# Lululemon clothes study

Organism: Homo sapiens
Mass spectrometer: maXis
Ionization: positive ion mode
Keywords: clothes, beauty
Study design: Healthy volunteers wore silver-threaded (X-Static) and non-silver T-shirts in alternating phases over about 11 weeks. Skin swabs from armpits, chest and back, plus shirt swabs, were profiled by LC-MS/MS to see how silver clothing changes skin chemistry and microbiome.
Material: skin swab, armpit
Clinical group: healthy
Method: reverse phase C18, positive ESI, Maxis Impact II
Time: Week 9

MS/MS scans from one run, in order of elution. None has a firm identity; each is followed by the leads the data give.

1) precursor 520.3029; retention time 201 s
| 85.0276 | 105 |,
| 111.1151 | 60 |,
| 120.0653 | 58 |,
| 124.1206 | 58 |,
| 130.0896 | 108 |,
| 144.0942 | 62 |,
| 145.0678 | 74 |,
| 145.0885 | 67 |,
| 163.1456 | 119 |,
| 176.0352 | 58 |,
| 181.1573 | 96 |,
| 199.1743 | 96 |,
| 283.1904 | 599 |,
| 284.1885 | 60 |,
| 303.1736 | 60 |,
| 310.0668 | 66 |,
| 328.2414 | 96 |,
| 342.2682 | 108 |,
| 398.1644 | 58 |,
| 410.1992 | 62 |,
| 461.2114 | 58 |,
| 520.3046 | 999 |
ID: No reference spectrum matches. No formula scored well. Low-mass fragments fit 120.0653 C4H10NO3+, 111.1151 C8H15+.

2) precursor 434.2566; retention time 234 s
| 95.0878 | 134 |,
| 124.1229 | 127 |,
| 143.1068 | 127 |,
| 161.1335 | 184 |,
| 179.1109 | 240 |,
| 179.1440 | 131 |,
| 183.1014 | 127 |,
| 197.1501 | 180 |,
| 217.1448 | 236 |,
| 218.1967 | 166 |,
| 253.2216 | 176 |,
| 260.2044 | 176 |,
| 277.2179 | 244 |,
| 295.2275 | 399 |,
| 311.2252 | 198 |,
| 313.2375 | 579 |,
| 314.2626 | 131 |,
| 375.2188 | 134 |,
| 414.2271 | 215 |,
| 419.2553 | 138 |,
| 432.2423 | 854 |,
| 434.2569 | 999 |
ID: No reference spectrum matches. No formula scored well.

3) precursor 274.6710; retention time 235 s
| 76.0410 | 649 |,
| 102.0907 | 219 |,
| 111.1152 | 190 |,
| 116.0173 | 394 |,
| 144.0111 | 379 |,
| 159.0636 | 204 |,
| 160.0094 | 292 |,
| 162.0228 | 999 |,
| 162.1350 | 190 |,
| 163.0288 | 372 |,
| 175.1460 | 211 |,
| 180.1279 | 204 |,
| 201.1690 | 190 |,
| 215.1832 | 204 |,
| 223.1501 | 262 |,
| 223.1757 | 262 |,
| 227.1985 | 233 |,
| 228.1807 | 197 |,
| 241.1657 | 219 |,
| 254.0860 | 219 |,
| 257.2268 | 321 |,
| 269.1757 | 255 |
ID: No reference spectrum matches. No formula scored well.

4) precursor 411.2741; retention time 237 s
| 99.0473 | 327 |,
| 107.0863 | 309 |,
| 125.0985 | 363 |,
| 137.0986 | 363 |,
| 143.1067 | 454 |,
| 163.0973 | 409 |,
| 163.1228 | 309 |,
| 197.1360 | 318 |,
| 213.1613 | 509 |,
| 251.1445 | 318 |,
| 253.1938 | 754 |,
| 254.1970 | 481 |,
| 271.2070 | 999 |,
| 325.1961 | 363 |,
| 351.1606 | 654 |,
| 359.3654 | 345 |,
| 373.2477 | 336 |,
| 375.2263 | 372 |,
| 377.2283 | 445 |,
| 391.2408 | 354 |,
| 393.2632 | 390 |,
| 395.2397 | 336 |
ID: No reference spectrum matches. No formula scored well. Mass differences fit H2O to 393.2632. Low-mass fragments fit 107.0863 C8H11+.
